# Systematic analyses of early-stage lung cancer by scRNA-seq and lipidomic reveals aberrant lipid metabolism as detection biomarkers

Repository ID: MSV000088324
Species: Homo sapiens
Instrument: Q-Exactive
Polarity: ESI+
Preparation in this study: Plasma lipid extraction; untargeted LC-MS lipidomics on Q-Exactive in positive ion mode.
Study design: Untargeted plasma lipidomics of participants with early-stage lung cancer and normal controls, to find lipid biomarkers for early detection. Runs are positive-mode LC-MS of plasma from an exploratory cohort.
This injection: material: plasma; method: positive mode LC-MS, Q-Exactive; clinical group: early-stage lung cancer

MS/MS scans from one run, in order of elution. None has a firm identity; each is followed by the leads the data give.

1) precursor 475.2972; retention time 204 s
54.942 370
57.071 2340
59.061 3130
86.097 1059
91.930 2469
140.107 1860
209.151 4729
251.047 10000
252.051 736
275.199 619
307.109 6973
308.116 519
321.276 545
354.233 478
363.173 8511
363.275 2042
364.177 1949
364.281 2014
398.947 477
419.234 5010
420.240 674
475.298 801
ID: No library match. No confident formula. Fragments with one fitting formula: 86.097 C5H12N+, 59.061 C2H7N2+, 57.071 C4H9+.

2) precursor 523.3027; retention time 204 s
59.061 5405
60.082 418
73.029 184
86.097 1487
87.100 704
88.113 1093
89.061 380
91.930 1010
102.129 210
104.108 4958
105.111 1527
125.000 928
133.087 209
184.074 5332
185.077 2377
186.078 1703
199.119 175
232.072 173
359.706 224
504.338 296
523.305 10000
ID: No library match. No confident formula. Fragments with one fitting formula: 104.108 C5H14NO+, 89.061 C4H9O2+, 88.113 C5H14N+, 86.097 C5H12N+, 60.082 C3H10N+, 59.061 C2H7N2+.

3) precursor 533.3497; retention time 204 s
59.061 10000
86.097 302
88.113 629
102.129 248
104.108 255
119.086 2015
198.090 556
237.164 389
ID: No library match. No confident formula. Fragments with one fitting formula: 119.086 C9H11+, 88.113 C5H14N+, 59.061 C2H7N2+.

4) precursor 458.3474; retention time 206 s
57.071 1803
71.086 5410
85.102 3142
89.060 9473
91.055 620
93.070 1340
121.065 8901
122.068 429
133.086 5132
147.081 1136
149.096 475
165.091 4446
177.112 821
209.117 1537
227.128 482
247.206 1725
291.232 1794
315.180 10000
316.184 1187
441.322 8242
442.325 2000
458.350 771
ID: Tentatively CCCCCCCCCc1ccc(OCCOCCOCCOCCOCCO)cc1 or a related isomer (C25H44O6, [M+NH4]+). Class: Benzene and substituted derivatives. Estimated probability 0.51.
Ranked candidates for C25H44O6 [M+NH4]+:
CCCCCCC(C)(C)c1ccc(OCCOCCOCCOCCOCCO)cc1 (28%)
CCCCCCCCCc1ccc(OCCOCCOCCOCCOCCO)cc1 (14%)
not listed (58%)
Peak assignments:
57.071 C4H9+
71.086 C5H11+
85.102 C6H13+
91.055 C7H7+
93.070 C7H9+
121.065 C8H9O+
147.081 C10H11O+
149.096 C10H13O+
165.091 C10H13O2+
209.117 C12H17O3+
227.128 C12H19O4+
247.206 C17H27O+
315.180 C16H27O6+
441.322 C25H45O6+
458.350 C25H48NO6+ (precursor)

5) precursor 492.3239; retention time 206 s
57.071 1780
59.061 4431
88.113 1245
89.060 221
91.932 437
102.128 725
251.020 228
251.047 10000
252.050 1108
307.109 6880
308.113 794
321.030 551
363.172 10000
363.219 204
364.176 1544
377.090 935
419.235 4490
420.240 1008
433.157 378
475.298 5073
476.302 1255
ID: [M+NH4]+ of C28H43O4P; best candidate, uncertain: bis(2,4-ditert-butylphenyl) hydrogen phosphate, CC(C)(C)c1ccc(OP(=O)(O)Oc2ccc(C(C)(C)C)cc2C(C)(C)C)c(C(C)(C)C)c1. Class: Organic phosphoric acids and derivatives. Estimated probability 0.62.
Ranked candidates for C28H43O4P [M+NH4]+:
bis(2,4-ditert-butylphenyl) hydrogen phosphate, CC(C)(C)c1ccc(OP(=O)(O)Oc2ccc(C(C)(C)C)cc2C(C)(C)C)c(C(C)(C)C)c1 (62%)
bis(2,6-ditert-butylphenyl) hydrogen phosphate, CC(C)(C)c1cccc(C(C)(C)C)c1OP(=O)(O)Oc1c(C(C)(C)C)cccc1C(C)(C)C (4%)
bis(3,5-ditert-butylphenyl) hydrogen phosphate, CC(C)(C)c1cc(OP(=O)(O)Oc2cc(C(C)(C)C)cc(C(C)(C)C)c2)cc(C(C)(C)C)c1 (3%)
not listed (31%)
Peak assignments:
57.071 C4H9+
251.047 C12H12O4P+
307.109 C16H20O4P+
363.172 C20H28O4P+
419.235 C24H36O4P+
475.298 C28H44O4P+

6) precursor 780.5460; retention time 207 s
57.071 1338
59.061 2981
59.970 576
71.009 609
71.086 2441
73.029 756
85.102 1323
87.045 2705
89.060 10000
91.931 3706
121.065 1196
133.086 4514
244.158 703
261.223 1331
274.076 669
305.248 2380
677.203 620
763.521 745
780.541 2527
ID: Ion formula probably C40H78NO13+. Estimated probability 0.66.
Peak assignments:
57.071 C4H9+
71.086 C5H11+
73.029 C3H5O2+
85.102 C6H13+
87.045 C4H7O2+
89.060 C4H9O2+
121.065 C8H9O+
133.086 C6H13O3+
261.223 C18H29O+
305.248 C20H33O2+
763.521 C40H75O13+
780.541 C40H78NO13+ (precursor)

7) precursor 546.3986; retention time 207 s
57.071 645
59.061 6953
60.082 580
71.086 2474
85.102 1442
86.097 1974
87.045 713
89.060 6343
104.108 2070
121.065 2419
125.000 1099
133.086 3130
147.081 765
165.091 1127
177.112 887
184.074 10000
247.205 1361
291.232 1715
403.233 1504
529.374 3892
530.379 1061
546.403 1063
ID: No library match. No confident formula. Precursor loses NH3 to 529.374. Fragments with one fitting formula: 104.108 C5H14NO+, 89.060 C4H9O2+, 87.045 C4H7O2+, 86.097 C5H12N+, 85.102 C6H13+, 71.086 C5H11+, 60.082 C3H10N+, 59.061 C2H7N2+, 57.071 C4H9+.

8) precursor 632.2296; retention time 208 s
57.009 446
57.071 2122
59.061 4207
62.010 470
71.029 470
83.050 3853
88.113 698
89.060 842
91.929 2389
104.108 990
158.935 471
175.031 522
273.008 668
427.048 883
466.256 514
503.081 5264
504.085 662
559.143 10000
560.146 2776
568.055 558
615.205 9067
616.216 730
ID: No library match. Formula candidates: C30H36ClFN5O7+, score 0.13; C29H36FN5O8P+, score 0.13. Precursor loses NH3 to 615.205. Fragments with one fitting formula: 104.108 C5H14NO+, 89.060 C4H9O2+, 88.113 C5H14N+, 83.050 C5H7O+, 59.061 C2H7N2+, 57.071 C4H9+.

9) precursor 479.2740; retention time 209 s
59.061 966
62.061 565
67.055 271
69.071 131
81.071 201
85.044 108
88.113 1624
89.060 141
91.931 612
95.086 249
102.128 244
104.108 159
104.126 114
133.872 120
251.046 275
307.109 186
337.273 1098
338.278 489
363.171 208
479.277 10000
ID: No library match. Formula candidates: C25H39N2O7+, score 0.17. Fragments with one fitting formula: 104.108 C5H14NO+, 102.128 C6H16N+, 95.086 C7H11+, 89.060 C4H9O2+, 88.113 C5H14N+, 81.071 C6H9+, 69.071 C5H9+, 67.055 C5H7+, 62.061 C2H8NO+, 59.061 C2H7N2+.

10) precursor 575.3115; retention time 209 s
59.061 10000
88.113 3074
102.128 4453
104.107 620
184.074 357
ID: Ion formula probably C30H49NaO7P+. Another ion of the same compound would help confirm this. Much of the strong signal is not assigned to this ion.

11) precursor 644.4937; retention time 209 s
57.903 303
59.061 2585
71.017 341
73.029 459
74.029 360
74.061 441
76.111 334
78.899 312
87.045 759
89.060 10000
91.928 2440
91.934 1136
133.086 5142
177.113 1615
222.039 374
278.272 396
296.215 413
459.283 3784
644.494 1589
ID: Ion C32H70NO11+, likely [M+NH4]+ of C32H66O11; structure open. Class: Organooxygen compounds. Estimated probability 0.86.
Ranked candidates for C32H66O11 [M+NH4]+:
CCCCCCCCCCCCOCCOCCOCCOCCOCCOCCOCCOCCOCCOCCO (37%)
CC(C)CC(C)CC(CC(C)C)OCCOCCOCCOCCOCCOCCOCCOCCOCCOCCO (6%)
CCCCCCCCCCC(C)OCCOCCOCCOCCOCCOCCOCCOCCOCCOCCO (in silico) (4%)
not listed (53%)
Peak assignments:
73.029 C3H5O2+
87.045 C4H7O2+
89.060 C4H9O2+
133.086 C6H13O3+
177.113 C8H17O4+
459.283 C20H43O11+
644.494 C32H70NO11+ (precursor)

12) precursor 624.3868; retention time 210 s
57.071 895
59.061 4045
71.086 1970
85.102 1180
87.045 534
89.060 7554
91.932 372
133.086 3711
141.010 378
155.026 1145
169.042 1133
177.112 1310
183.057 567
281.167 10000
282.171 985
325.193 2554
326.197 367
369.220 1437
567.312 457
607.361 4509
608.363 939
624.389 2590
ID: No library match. No confident formula. Precursor loses NH3 to 607.361. Fragments with one fitting formula: 89.060 C4H9O2+, 87.045 C4H7O2+, 85.102 C6H13+, 71.086 C5H11+, 59.061 C2H7N2+, 57.071 C4H9+.

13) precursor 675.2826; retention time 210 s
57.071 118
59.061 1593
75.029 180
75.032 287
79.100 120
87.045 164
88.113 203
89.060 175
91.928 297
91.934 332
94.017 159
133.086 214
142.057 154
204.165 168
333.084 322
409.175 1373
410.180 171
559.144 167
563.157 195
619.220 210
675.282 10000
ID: Ion formula probably C33H50NaO9P2+. Another ion of the same compound would help confirm this.

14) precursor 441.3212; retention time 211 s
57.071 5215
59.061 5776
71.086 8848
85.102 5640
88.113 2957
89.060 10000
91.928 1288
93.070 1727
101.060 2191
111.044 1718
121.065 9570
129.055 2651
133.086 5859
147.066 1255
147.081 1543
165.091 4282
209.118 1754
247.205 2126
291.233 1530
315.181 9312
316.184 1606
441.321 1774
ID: Tentatively CCCCCCC(C)(C)c1ccc(OCCOCCOCCOCCOCCO)cc1 or a related isomer (C25H44O6, [M+H]+). Class: Benzene and substituted derivatives. Estimated probability 0.51.
Ranked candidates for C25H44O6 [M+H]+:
CCCCCCC(C)(C)c1ccc(OCCOCCOCCOCCOCCO)cc1 (19%)
CCCCCCCCCc1ccc(OCCOCCOCCOCCOCCO)cc1 (13%)
not listed (68%)
Peak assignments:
57.071 C4H9+
71.086 C5H11+
85.102 C6H13+
93.070 C7H9+
101.060 C5H9O2+
111.044 C6H7O2+
121.065 C8H9O+
129.055 C6H9O3+
147.066 C6H11O4+
147.081 C10H11O+
165.091 C10H13O2+
209.118 C12H17O3+
247.205 C17H27O+
291.233 C19H31O2+
315.181 C16H27O6+
441.321 C25H45O6+ (precursor)

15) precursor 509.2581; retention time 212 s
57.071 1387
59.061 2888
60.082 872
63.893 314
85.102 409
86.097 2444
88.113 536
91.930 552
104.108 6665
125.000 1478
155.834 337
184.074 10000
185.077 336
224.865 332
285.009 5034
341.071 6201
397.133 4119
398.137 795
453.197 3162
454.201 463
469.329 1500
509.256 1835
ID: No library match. No confident formula. Precursor loses C4H8 to 453.197. Fragments with one fitting formula: 104.108 C5H14NO+, 88.113 C5H14N+, 86.097 C5H12N+, 60.082 C3H10N+, 59.061 C2H7N2+, 57.071 C4H9+.

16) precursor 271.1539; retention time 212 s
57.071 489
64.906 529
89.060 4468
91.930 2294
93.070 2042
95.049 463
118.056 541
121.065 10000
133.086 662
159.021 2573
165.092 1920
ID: Likely 2-[2-[2-(2-phenoxyethoxy)ethoxy]ethoxy]ethanol, OCCOCCOCCOCCOc1ccccc1 (C14H22O5, [M+H]+). Class: Phenol ethers. Estimated probability 0.74.
Ranked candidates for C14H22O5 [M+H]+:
2-[2-[2-(2-phenoxyethoxy)ethoxy]ethoxy]ethanol, OCCOCCOCCOCCOc1ccccc1 (74%)
not listed (26%)
Peak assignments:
57.071 C4H9+
89.060 C4H9O2+ (piece *CCOCCO)
93.070 C7H9+
95.049 C6H7O+ (piece *Oc1ccccc1)
121.065 C8H9O+ (piece *CCOc1ccccc1)
133.086 C6H13O3+ (piece *CCOCCOCCO)
165.092 C10H13O2+ (piece *CCOCCOc1ccccc1)

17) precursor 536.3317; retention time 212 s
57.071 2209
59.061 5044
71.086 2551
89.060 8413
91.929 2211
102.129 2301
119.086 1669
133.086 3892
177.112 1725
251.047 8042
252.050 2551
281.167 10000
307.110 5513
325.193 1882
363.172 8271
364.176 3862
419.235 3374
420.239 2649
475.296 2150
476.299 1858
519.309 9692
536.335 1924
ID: Ion formula probably C24H52NNaO8P+. Another ion of the same compound would help confirm this. Estimated probability 0.51.
Peak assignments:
57.071 C4H9+
71.086 C5H11+
89.060 C4H9O2+
102.129 C6H16N+
119.086 C9H11+
133.086 C6H13O3+
177.112 C8H17O4+
519.309 C24H49NaO8P+
536.335 C24H52NNaO8P+ (precursor)

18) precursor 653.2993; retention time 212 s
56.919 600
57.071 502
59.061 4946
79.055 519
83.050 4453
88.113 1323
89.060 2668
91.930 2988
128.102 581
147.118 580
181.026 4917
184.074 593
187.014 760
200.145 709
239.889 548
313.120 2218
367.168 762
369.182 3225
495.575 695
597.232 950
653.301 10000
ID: Ion formula probably C33H51O9P2+. Another ion of the same compound would help confirm this.

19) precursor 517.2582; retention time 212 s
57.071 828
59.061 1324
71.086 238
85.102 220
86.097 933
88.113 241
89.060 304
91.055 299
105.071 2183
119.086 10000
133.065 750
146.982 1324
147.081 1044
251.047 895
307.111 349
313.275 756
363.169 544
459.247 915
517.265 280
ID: Ion formula probably C32H37O6+. Another ion of the same compound would help confirm this. Estimated probability 0.70.
Peak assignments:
57.071 C4H9+
105.071 C8H9+
119.086 C9H11+
133.065 C9H9O+
147.081 C10H11O+
517.265 C32H37O6+ (precursor)

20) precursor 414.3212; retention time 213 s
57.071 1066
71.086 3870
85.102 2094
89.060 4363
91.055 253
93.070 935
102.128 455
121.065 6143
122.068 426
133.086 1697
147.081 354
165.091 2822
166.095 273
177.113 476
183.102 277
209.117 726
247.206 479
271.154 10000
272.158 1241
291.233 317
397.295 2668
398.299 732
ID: Ion C23H44NO5+, likely [M+NH4]+ of C23H40O5; structure open. Estimated probability 0.97.
Ranked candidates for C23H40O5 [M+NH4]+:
CCCCCCC(C)(C)c1ccc(OCCOCCOCCOCCO)cc1 (30%)
not listed (70%)
Peak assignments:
57.071 C4H9+
71.086 C5H11+
85.102 C6H13+
93.070 C7H9+
121.065 C8H9O+
165.091 C10H13O2+
209.117 C12H17O3+
271.154 C14H23O5+
397.295 C23H41O5+

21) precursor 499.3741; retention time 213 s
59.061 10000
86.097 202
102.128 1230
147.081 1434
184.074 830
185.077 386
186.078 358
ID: Ion formula probably C27H51N2O6+. Another ion of the same compound would help confirm this. Estimated probability 0.76.
Peak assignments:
59.061 C2H7N2+
102.128 C6H16N+
147.081 C10H11O+

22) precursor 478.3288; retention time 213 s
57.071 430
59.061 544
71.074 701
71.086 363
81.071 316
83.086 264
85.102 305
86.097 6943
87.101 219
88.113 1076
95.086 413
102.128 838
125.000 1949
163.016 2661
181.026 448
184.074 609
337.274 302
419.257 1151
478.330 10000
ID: Probably LPC 16:0, C24H50NO7P, as [M+H-H2O]+. Estimated probability 0.80.
Peak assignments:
57.071 C4H9+
71.086 C5H11+
81.071 C6H9+
85.102 C6H13+
86.097 C5H12N+
88.113 C5H14N+
95.086 C7H11+
102.128 C6H16N+
125.000 C2H6O4P+
163.016 C5H8O4P+
181.026 C5H10O5P+
184.074 C5H15NO4P+
337.274 C21H37O3+
419.257 C21H40O6P+
478.330 C24H49NO6P+ (precursor)
